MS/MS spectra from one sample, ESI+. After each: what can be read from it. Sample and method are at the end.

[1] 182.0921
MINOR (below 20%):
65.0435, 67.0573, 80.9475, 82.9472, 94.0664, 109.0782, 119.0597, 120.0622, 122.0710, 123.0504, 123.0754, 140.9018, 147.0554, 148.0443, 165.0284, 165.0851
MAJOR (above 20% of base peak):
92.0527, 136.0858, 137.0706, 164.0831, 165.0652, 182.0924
Ion C8H12N3O2+, likely [M+H]+ of C8H11N3O2; structure open. (p = 0.82). RT = 0.4 min.
Peaks:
- 119.0597: C7H7N2+ (loss of CH5NO2)
- 122.0710: C6H8N3+ (loss of C2H4O2)
- 137.0706: C7H9N2O+ (loss of CH3NO)
- 147.0554: C8H7N2O+ (loss of H2O + NH3)
- 165.0652: C8H9N2O2+ (loss of NH3)
- 182.0924: precursor

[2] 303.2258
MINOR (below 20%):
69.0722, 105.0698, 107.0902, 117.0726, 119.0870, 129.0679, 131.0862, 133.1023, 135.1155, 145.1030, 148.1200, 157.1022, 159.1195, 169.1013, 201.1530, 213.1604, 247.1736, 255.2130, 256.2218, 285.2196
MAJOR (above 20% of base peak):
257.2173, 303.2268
No formula scored well. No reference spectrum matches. RT = 0.7 min

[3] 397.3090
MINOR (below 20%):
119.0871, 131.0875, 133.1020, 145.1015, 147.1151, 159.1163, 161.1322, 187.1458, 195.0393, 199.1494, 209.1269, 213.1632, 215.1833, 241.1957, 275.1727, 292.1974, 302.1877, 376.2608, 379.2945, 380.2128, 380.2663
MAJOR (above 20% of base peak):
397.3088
Ion formula probably C27H41O2+. This spectrum alone may not be enough to confirm it. RT = 0.7 min

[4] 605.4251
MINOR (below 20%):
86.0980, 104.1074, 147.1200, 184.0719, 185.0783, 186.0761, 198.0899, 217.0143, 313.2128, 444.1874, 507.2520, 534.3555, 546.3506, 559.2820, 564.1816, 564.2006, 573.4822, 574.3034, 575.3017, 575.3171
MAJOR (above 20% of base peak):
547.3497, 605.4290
Mass differences fit C3H9N to 546.3506. Fragments with one fitting formula: 104.1074 C5H14NO+. No formula scored well. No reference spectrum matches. RT = 1.4 min

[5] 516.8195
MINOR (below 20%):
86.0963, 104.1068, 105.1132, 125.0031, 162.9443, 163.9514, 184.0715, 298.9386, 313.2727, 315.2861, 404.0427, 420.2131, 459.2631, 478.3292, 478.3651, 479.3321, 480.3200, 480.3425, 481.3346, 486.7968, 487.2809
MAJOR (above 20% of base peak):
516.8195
Fragments with one fitting formula: 104.1068 C5H14NO+, 86.0963 C5H12N+. No formula scored well. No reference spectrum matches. RT = 1.6 min

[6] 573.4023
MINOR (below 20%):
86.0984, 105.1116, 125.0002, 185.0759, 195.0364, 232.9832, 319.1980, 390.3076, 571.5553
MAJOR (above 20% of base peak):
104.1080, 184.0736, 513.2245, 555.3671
Ion formula probably C30H58N2O6P+. (p = 0.73). RT = 1.9 min.
Peaks:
- 104.1080: C5H14NO+
- 184.0736: C5H15NO4P+
- 555.3671: C30H54NO6P+•

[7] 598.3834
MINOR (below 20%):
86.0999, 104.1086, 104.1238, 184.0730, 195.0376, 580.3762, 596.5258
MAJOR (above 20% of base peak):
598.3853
Formula candidates: C32H53N3NaO6+ (score 0.24, explains 67%); C30H58NNaO7P+ (score 0.08, explains 67%). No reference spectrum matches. RT = 2.1 min

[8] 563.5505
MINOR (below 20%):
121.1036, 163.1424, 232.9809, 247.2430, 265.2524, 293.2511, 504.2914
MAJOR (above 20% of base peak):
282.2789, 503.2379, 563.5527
Tentatively the lipid FA 18:1 amide (C18H35NO, [2M+H]+). This ion alone may not settle the call. (p = 0.62). RT = 2.7 min.
Peaks:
- 247.2430: C18H31+
- 265.2524: C18H33O+
- 282.2789: C18H36NO+
- 563.5527: precursor

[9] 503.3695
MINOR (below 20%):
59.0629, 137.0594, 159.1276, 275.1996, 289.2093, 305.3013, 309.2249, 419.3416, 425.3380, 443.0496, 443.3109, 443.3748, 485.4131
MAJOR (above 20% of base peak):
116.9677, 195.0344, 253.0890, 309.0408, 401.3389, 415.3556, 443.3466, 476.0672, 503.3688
Mass differences fit C2H4O2 to 443.3466. No formula scored well. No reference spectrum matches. RT = 4.3 min

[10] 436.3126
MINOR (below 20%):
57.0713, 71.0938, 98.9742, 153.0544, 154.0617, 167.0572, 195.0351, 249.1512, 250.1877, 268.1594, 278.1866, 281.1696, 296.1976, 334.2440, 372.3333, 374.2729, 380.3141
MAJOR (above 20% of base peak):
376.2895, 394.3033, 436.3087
Mass differences fit C2H2O to 394.3033, C2H4O2 to 376.2895. No formula scored well. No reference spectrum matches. RT = 4.5 min

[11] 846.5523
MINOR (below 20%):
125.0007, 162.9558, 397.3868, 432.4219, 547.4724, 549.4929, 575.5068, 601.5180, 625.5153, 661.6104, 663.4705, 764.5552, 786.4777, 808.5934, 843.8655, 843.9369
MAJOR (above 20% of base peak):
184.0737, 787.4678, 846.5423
Ion C44H81NO12P+, likely [M+H]+ of C44H80NO12P; structure open. RT = 6.5 min

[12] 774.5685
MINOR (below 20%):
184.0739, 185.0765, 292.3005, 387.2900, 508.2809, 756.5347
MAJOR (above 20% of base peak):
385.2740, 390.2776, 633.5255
Tentatively the lipid PS O-36:2 (C42H80NO9P, [M+H]+). (p = 0.65). RT = 6.6 min.
Peaks:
- 184.0739: C5H15NO4P+

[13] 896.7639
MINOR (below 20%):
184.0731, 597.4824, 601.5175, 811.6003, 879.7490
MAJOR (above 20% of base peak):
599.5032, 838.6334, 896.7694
Ion formula probably C55H103NNaO6+. This ion alone may not settle the call. RT = 7.4 min

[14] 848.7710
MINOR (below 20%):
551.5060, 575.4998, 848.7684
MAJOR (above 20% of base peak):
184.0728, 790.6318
Ion formula probably C53H102NO6+. RT = 7.7 min

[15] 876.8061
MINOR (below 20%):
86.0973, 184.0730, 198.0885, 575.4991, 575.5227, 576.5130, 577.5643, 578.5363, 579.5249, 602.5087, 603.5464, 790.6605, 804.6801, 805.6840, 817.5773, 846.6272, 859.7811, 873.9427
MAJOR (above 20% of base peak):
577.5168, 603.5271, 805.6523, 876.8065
Ion formula probably C55H106NO6+. RT = 7.7 min

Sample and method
Source given for the study: Homo sapiens/Rattus norvegicus
This injection: method: QTOF positive mode
Project: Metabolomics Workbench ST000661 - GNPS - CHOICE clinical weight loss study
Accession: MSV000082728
